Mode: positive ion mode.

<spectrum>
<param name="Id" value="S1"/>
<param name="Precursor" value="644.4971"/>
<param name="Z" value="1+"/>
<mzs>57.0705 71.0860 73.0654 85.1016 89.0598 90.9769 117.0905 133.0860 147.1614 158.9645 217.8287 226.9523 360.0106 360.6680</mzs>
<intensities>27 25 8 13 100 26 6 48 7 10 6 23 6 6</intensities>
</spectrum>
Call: [M+NH4]+ of C32H66O11; a weak lead is CCCCCCCCCCCCOCCOCCOCCOCCOCCOCCOCCOCCOCCOCCO or something close to it. (p = 0.61). Eluted at 273 s.
Ranked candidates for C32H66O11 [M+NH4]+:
  0.61 CCCCCCCCCCCCOCCOCCOCCOCCOCCOCCOCCOCCOCCOCCO
  0.39 other
Fragment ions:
  133.0860: C6H13O3+
  117.0905: C6H13O2+
  89.0598: C4H9O2+
  85.1016: C6H13+
  73.0654: C4H9O+
  71.0860: C5H11+
  57.0705: C4H9+

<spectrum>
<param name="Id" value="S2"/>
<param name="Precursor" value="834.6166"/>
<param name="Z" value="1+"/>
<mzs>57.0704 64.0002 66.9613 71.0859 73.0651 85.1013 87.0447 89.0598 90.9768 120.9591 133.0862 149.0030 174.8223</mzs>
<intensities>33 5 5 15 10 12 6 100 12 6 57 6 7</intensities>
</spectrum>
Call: Likely formula C41H84O15 ([M+NH4]+, ion C41H88NO15+). (p = 0.80). Eluted at 274 s.
Ranked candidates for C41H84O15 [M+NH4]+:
  0.28 CCCCCCCCCCCCCOCCOCCOCCOCCOCCOCCOCCOCCOCCOCCOCCOCCOCCOCCO
  0.06 CC(C)CCCCCCCCCCOCCOCCOCCOCCOCCOCCOCCOCCOCCOCCOCCOCCOCCOCCO
  0.66 other
Fragment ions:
  133.0862: C6H13O3+
  89.0598: C4H9O2+
  87.0447: C4H7O2+
  85.1013: C6H13+
  73.0651: C4H9O+
  71.0859: C5H11+
  57.0704: C4H9+

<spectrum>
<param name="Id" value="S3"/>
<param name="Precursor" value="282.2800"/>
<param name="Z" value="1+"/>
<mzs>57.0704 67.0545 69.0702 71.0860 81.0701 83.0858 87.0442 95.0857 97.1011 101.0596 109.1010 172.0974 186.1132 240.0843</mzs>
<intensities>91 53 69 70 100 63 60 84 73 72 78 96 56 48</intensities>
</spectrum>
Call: Best ion formula, uncertain: C18H36NO+. (p = 0.79). Eluted at 274 s.
Fragment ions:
  109.1010: C8H13+
  97.1011: C7H13+
  95.0857: C7H11+
  83.0858: C6H11+
  81.0701: C6H9+
  71.0860: C5H11+
  69.0702: C5H9+
  67.0545: C5H7+
  57.0704: C4H9+

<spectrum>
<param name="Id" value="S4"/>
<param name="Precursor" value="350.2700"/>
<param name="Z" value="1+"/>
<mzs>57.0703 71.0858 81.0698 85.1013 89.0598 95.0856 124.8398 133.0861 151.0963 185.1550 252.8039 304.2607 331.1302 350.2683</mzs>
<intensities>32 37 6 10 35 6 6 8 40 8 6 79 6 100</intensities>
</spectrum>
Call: Small ions: 95.0856 C7H11+, 89.0598 C4H9O2+, 85.1013 C6H13+, 81.0698 C6H9+, 71.0858 C5H11+, 57.0703 C4H9+. Commonly read as 89.0598 (polyethylene glycol unit), though other structures fit. Eluted at 275 s.

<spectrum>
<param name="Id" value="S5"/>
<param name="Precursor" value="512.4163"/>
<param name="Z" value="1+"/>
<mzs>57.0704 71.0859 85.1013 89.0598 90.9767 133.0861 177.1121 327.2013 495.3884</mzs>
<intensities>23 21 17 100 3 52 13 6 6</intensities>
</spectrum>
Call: [M+NH4]+ of C26H54O8; a weak lead is Dodecylheptaglycol, CCCCCCCCCCCCOCCOCCOCCOCCOCCOCCOCCO or something close to it. (p = 0.53). Eluted at 275 s.
Ranked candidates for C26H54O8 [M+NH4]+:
  0.53 Dodecylheptaglycol, CCCCCCCCCCCCOCCOCCOCCOCCOCCOCCOCCO
  0.47 other
Fragment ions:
  495.3884: C26H55O8+ loss of NH3
  327.2013: C14H31O8+
  177.1121: C8H17O4+
  133.0861: C6H13O3+
  89.0598: C4H9O2+
  85.1013: C6H13+
  71.0859: C5H11+
  57.0704: C4H9+

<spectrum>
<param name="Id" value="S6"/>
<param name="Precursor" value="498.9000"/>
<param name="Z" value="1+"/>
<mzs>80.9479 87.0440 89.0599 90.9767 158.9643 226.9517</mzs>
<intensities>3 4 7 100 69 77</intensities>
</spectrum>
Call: Reads as salt cluster ion (C7H3O10F6Na6+). (p = 0.96). Eluted at 275 s.

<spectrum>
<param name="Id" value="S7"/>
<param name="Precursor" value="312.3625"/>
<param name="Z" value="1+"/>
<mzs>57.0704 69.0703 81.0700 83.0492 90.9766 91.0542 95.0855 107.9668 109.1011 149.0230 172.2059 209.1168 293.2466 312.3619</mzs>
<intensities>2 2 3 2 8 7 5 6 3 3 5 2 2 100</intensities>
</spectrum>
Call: Best ion formula, uncertain: C21H46N+. Eluted at 276 s.

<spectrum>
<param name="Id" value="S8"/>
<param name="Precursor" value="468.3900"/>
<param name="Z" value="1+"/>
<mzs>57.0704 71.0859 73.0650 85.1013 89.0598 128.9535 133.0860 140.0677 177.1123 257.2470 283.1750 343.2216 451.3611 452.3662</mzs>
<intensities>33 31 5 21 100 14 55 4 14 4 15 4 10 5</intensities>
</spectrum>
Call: [M+NH4]+ of C24H50O7; a weak lead is Hexaethylene glycol monododecyl ether, CCCCCCCCCCCCOCCOCCOCCOCCOCCOCCO or something close to it. Likely class: Organooxygen compounds. (p = 0.56). Eluted at 276 s.
Ranked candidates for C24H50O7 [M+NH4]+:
  0.56 Hexaethylene glycol monododecyl ether, CCCCCCCCCCCCOCCOCCOCCOCCOCCOCCO
  0.44 other
Fragment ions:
  451.3611: C24H51O7+ loss of NH3
  283.1750: C12H27O7+
  85.1013: C6H13+
  73.0650: C4H9O+
  71.0859: C5H11+
  57.0704: C4H9+

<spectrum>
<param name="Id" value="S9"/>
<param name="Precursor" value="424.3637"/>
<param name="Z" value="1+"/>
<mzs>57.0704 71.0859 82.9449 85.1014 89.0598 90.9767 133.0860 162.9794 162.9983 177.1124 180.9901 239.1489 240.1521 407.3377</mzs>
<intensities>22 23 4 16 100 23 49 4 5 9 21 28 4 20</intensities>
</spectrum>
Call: [M+NH4]+ of C22H46O6; a weak lead is Laureth-5, CCCCCCCCCCCCOCCOCCOCCOCCOCCO or something close to it. Likely class: Organooxygen compounds. (p = 0.67). Eluted at 277 s.
Ranked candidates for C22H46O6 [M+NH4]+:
  0.67 Laureth-5, CCCCCCCCCCCCOCCOCCOCCOCCOCCO
  0.07 CCCCCC(C)CCCCCOCCOCCOCCOCCOCCO
  0.06 CCCCCCCCC(C)CCOCCOCCOCCOCCOCCO
  0.03 CCCCCCC(C)CCCCOCCOCCOCCOCCOCCO
  0.17 other
Fragment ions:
  407.3377: C22H47O6+ loss of NH3
  239.1489: C10H23O6+
  85.1014: C6H13+
  71.0859: C5H11+
  57.0704: C4H9+

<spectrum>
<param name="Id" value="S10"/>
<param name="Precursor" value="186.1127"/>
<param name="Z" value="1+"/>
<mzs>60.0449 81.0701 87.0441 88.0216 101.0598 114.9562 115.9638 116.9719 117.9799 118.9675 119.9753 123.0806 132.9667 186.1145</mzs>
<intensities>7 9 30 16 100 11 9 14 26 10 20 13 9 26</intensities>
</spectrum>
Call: Best ion formula, uncertain: C9H16NO3+. (p = 0.63). Eluted at 278 s.
Fragment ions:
  186.1145: precursor
  123.0806: C8H11O+ loss of CH5NO2
  101.0598: C5H9O2+ loss of C4H7NO
  87.0441: C4H7O2+ loss of C5H9NO
  81.0701: C6H9+
  60.0449: C2H6NO+

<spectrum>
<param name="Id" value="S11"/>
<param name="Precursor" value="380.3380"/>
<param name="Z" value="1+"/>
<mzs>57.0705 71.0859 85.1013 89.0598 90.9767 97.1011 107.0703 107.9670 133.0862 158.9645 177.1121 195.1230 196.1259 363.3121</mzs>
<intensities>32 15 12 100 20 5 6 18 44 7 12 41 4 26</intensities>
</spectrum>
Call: [M+NH4]+ of C20H42O5; probably 3,6,9,12-Tetraoxatetracosan-1-ol, CCCCCCCCCCCCOCCOCCOCCOCCO or a near isomer. Likely class: Organooxygen compounds. (p = 0.78). Eluted at 278 s.
Ranked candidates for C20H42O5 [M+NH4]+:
  0.78 3,6,9,12-Tetraoxatetracosan-1-ol, CCCCCCCCCCCCOCCOCCOCCOCCO
  0.05 2-[2-[2-[2-(5-methylundecoxy)ethoxy]ethoxy]ethoxy]ethanol, CCCCCCC(C)CCCCOCCOCCOCCOCCO
  0.17 other
Fragment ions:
  363.3121: C20H43O5+ loss of NH3
  195.1230: C8H19O5+
  107.0703: C4H11O3+
  97.1011: C7H13+
  85.1013: C6H13+
  71.0859: C5H11+
  57.0705: C4H9+

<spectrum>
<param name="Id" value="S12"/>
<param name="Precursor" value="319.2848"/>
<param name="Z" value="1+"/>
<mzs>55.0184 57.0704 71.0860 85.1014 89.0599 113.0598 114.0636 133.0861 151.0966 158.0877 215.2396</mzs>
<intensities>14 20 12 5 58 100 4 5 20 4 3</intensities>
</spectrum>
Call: [M+H]+ of C18H38O4; a weak lead is Triethylene Glycol Monododecyl Ether, CCCCCCCCCCCCOCCOCCOCCO or something close to it. Likely class: Organooxygen compounds. (p = 0.59). Eluted at 278 s.
Ranked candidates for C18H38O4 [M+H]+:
  0.59 Triethylene Glycol Monododecyl Ether, CCCCCCCCCCCCOCCOCCOCCO
  0.41 other
Fragment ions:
  151.0966: C6H15O4+
  113.0598: C6H9O2+
  85.1014: C6H13+
  71.0860: C5H11+
  57.0704: C4H9+
  55.0184: C3H3O+

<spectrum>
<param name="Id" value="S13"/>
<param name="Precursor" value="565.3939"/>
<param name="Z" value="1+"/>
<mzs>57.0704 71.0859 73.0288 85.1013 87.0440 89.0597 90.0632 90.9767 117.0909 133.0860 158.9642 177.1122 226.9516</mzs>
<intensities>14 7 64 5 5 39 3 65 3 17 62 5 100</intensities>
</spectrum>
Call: Small ions: 89.0597 C4H9O2+, 87.0440 C4H7O2+, 85.1013 C6H13+, 73.0288 C3H5O2+, 71.0859 C5H11+, 57.0704 C4H9+. Commonly read as 89.0597 (polyethylene glycol unit), though other structures fit. Eluted at 279 s.

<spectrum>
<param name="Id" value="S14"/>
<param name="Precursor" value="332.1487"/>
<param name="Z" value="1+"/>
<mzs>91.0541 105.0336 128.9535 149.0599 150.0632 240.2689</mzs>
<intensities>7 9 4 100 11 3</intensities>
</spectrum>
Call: [M+NH4]+ of C18H18O5; best candidate, uncertain: Diethylene glycol dibenzoate, O=C(OCCOCCOC(=O)c1ccccc1)c1ccccc1. Likely class: Benzene and substituted derivatives. (p = 0.69). Eluted at 279 s.
Ranked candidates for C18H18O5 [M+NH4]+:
  0.69 Diethylene glycol dibenzoate, O=C(OCCOCCOC(=O)c1ccccc1)c1ccccc1
  0.31 other
Fragment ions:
  149.0599: C9H9O2+
  105.0336: C7H5O+
  91.0541: C7H7+

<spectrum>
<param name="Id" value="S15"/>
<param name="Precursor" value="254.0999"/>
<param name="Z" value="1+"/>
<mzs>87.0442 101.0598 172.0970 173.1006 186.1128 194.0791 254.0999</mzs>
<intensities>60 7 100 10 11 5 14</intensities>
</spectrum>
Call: [M+Na]+ of C10H17NO5; best candidate, uncertain: 2-[acetyl(2-acetyloxyethyl)amino]ethyl acetate, CC(=O)OCCN(CCOC(C)=O)C(C)=O. (p = 0.65). Eluted at 280 s.
Ranked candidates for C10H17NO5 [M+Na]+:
  0.65 2-[acetyl(2-acetyloxyethyl)amino]ethyl acetate, CC(=O)OCCN(CCOC(C)=O)C(C)=O
  0.35 other
Fragment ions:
  254.0999: precursor
  194.0791: C8H13NNaO3+ loss of C2H4O2
  186.1128: C9H16NO3+ loss of CHNaO2
  172.0970: C8H14NO3+ loss of C2H3NaO2
  101.0598: C5H9O2+
  87.0442: C4H7O2+

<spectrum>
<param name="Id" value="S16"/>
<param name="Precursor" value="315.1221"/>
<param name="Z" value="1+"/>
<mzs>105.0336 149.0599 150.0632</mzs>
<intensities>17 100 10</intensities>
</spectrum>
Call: Likely Diethylene glycol dibenzoate, O=C(OCCOCCOC(=O)c1ccccc1)c1ccccc1 (C18H18O5, [M+H]+). (p = 0.84). Eluted at 281 s.
Ranked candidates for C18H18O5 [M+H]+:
  0.84 Diethylene glycol dibenzoate, O=C(OCCOCCOC(=O)c1ccccc1)c1ccccc1
  0.16 other
Fragment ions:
  149.0599: C9H9O2+
  105.0336: C7H5O+ benzoyl

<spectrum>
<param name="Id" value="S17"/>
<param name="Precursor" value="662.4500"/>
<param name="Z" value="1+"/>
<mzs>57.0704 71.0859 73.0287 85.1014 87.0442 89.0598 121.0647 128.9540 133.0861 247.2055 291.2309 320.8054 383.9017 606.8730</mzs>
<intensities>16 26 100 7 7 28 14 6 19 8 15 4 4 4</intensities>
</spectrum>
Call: Likely formula C34H60O11 ([M+NH4]+, ion C34H64NO11+). Likely class: Benzene and substituted derivatives. (p = 0.90). Eluted at 282 s.
Ranked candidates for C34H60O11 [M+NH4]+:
  0.14 CCCCCCCCCc1ccc(OCCOCCOCCOCCOCCOCCOCCOCCOCCOC=O)cc1 (in silico)
  0.13 CCCCCCCCCc1ccc(OCCOCCOCCOCCOCCOCCOCCOCCOCCC(=O)O)cc1
  0.05 CCCCCCCCCc1ccc(OCCOCCOCCOCCOCCOCCOCCOCCOCC(=O)OC)cc1
  0.68 other
Fragment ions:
  291.2309: C19H31O2+
  247.2055: C17H27O+
  133.0861: C6H13O3+
  121.0647: C8H9O+
  89.0598: C4H9O2+
  87.0442: C4H7O2+
  85.1014: C6H13+
  73.0287: C3H5O2+
  71.0859: C5H11+
  57.0704: C4H9+

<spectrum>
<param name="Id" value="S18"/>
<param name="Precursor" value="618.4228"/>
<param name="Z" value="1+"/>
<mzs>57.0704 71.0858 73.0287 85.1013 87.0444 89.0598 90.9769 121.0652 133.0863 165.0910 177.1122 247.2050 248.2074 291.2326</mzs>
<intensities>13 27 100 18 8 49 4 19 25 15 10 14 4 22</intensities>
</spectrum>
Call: Best ion formula, uncertain: C32H60NO10+. (p = 0.63). Eluted at 283 s.
Ranked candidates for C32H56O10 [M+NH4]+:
  0.10 CCCCCCCCCc1ccc(OCCOCCOCCOCCOCCOCCOCCOCCOC=O)cc1 (in silico)
  0.04 CCCCCCCCCc1ccc(OCCOCCOCCOCCOCCOCCOCCOCCC(=O)O)cc1
  0.86 other
Fragment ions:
  291.2326: C19H31O2+
  247.2050: C17H27O+
  177.1122: C8H17O4+
  165.0910: C10H13O2+
  133.0863: C6H13O3+
  121.0652: C8H9O+
  89.0598: C4H9O2+
  87.0444: C4H7O2+
  85.1013: C6H13+
  73.0287: C3H5O2+
  71.0858: C5H11+
  57.0704: C4H9+

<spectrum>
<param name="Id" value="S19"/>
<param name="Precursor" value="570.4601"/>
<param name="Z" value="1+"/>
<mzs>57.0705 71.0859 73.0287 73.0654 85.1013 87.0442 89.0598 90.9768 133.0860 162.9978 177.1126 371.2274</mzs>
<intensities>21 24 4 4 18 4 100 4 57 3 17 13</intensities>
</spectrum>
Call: [M+NH4]+ of C29H60O9; a weak lead is CCCCCCCCCCCCCOCCOCCOCCOCCOCCOCCOCCOCCO or something close to it. Likely class: Organooxygen compounds. (p = 0.55). Eluted at 283 s.
Ranked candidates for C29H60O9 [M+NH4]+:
  0.55 CCCCCCCCCCCCCOCCOCCOCCOCCOCCOCCOCCOCCO
  0.05 CC(C)CCCCCCCCCCOCCOCCOCCOCCOCCOCCOCCOCCO
  0.04 CCCCCCCCCCCC(C)OCCOCCOCCOCCOCCOCCOCCOCCO
  0.36 other
Fragment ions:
  371.2274: C16H35O9+
  177.1126: C8H17O4+
  133.0860: C6H13O3+
  89.0598: C4H9O2+
  87.0442: C4H7O2+
  85.1013: C6H13+
  71.0859: C5H11+
  57.0705: C4H9+

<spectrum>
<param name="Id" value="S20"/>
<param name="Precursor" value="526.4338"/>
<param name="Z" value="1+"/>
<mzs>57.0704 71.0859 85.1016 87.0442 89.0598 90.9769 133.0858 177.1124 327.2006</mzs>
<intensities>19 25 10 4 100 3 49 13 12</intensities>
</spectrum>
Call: [M+NH4]+ of C27H56O8; probably CCCCCCCCCCCCCOCCOCCOCCOCCOCCOCCOCCO or a near isomer. (p = 0.70). Eluted at 283 s.
Ranked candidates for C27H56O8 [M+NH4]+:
  0.70 CCCCCCCCCCCCCOCCOCCOCCOCCOCCOCCOCCO
  0.04 CC(C)CCCCCCCCCCOCCOCCOCCOCCOCCOCCOCCO
  0.26 other
Fragment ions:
  327.2006: C14H31O8+
  85.1016: C6H13+
  71.0859: C5H11+
  57.0704: C4H9+

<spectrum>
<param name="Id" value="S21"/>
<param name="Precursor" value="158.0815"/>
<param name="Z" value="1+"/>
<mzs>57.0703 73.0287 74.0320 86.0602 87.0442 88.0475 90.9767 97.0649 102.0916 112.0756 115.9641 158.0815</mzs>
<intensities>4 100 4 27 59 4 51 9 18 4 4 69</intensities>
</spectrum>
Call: Best ion formula, uncertain: C7H12NO3+. (p = 0.81). Eluted at 284 s.
Fragment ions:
  158.0815: precursor
  112.0756: C6H10NO+ loss of CH2O2
  102.0916: C5H12NO+ loss of C2O2
  97.0649: C6H9O+ loss of CH3NO2
  87.0442: C4H7O2+ loss of C3H5NO
  86.0602: C4H8NO+ loss of C3H4O2
  73.0287: C3H5O2+ loss of C4H7NO

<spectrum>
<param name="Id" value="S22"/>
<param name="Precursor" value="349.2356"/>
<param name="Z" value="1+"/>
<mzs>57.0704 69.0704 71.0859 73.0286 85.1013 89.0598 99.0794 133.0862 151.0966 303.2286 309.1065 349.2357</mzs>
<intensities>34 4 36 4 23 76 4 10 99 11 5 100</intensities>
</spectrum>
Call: Tentative formulas, best first: C19H34NaO4+ (score 0.18, explains 91%); C16H33N2O6+ (score 0.12, explains 91%). Small ions: 89.0598 C4H9O2+, 85.1013 C6H13+, 71.0859 C5H11+, 57.0704 C4H9+. Commonly read as 89.0598 (polyethylene glycol unit), though other structures fit. Eluted at 284 s.

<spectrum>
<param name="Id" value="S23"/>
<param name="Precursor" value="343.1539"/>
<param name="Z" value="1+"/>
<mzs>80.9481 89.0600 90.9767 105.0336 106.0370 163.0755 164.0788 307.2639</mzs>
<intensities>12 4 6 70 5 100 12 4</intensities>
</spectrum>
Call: [M+H]+ of C20H22O5; best candidate, uncertain: Di(propylene glycol) dibenzoate, CC(COCC(C)OC(=O)c1ccccc1)OC(=O)c1ccccc1. (p = 0.60). Eluted at 284 s.
Ranked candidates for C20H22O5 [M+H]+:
  0.60 Di(propylene glycol) dibenzoate, CC(COCC(C)OC(=O)c1ccccc1)OC(=O)c1ccccc1
  0.11 2-(2-benzoyloxypropoxy)propyl benzoate, CC(COC(=O)c1ccccc1)OCC(C)OC(=O)c1ccccc1
  0.10 3-(3-benzoyloxypropoxy)propyl benzoate, O=C(OCCCOCCCOC(=O)c1ccccc1)c1ccccc1
  0.09 2-(1-benzoyloxypropan-2-yloxy)propyl benzoate, CC(COC(=O)c1ccccc1)OC(C)COC(=O)c1ccccc1
  0.10 other
Fragment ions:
  163.0755: C10H11O2+
  105.0336: C7H5O+

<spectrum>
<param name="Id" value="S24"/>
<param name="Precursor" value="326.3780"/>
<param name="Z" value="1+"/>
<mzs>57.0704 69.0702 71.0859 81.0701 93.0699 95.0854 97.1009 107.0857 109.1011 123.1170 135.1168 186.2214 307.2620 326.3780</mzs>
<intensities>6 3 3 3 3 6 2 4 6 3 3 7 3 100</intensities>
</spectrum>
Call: Best ion formula, uncertain: C22H48N+. Eluted at 284 s.

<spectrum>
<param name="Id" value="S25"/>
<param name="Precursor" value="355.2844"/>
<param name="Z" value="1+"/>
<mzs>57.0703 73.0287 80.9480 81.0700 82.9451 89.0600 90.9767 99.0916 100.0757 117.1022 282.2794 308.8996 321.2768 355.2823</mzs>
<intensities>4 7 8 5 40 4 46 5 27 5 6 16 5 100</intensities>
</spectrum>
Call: The ion is C21H39O4+. This scan alone may not settle the call. Some main peaks are unassigned, so the spectrum may be mixed. Eluted at 285 s.

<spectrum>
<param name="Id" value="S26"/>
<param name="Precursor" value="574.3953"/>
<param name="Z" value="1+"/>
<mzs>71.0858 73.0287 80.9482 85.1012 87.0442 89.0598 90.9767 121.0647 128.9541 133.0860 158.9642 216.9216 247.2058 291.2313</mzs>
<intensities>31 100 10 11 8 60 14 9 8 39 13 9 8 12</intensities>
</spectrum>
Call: [M+NH4]+ of C30H52O9; a weak lead is CCCCCCCCCc1ccc(OCCOCCOCCOCCOCCOCCOCCC(=O)O)cc1 or something close to it. (p = 0.51). Eluted at 285 s.
Ranked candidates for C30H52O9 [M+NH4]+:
  0.21 CCCCCCCCCc1ccc(OCCOCCOCCOCCOCCOCCOCCC(=O)O)cc1
  0.05 CCCCCCCCCc1ccc(OCCOCCOCCOCCOCCOCCOCCOC=O)cc1 (in silico)
  0.74 other
Fragment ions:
  291.2313: C19H31O2+
  247.2058: C17H27O+
  133.0860: C6H13O3+
  121.0647: C8H9O+
  89.0598: C4H9O2+
  87.0442: C4H7O2+
  85.1012: C6H13+
  73.0287: C3H5O2+
  71.0858: C5H11+

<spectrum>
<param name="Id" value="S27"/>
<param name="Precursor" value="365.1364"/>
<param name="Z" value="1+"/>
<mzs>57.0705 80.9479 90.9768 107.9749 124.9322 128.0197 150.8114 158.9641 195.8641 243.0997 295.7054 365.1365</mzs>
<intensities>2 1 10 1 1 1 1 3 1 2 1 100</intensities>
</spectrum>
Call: Best ion formula, uncertain: C20H22NaO5+. This ion alone may not settle the call. Eluted at 286 s.

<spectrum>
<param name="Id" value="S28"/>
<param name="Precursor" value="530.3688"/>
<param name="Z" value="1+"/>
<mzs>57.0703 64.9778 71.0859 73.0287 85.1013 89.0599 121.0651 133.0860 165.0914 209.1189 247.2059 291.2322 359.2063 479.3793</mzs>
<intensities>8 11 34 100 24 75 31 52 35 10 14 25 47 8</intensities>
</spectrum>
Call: [M+NH4]+ of C28H48O8; a weak lead is CCCCCCCCc1ccc(OCCOCCOCCOCCOCCOCCOCC=O)cc1 or something close to it. (p = 0.51). Eluted at 286 s.
Fragment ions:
  359.2063: C18H31O7+
  291.2322: C19H31O2+
  247.2059: C17H27O+
  209.1189: C15H15N+•
  165.0914: C10H13O2+
  121.0651: C8H9O+
  85.1013: C6H13+
  73.0287: C3H5O2+
  71.0859: C5H11+
  57.0703: C4H9+

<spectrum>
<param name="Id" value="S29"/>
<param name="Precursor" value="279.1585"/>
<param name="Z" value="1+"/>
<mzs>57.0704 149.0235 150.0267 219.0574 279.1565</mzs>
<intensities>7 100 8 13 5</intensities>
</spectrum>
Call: [M+H]+ of C16H22O4; probably Dibutyl phthalate, CCCCOC(=O)c1ccccc1C(=O)OCCCC or a near isomer. Likely class: Benzene and substituted derivatives. (p = 0.81). Eluted at 286 s.
Ranked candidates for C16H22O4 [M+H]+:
  0.81 Dibutyl phthalate, CCCCOC(=O)c1ccccc1C(=O)OCCCC
  0.06 Diisobutyl phthalate, CC(C)COC(=O)c1ccccc1C(=O)OCC(C)C
  0.13 other
Fragment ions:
  279.1565: precursor
  149.0235: C8H5O3+
  57.0704: C4H9+

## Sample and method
Sample origin: Homo sapiens
Instrument: Q Exactive
Extract: ethanol-water (9:1)
Method: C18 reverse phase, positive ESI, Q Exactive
Time: day 7
Material: oral cavity swab
Tags: SEED, untargeted metabolomics, fecal
Repository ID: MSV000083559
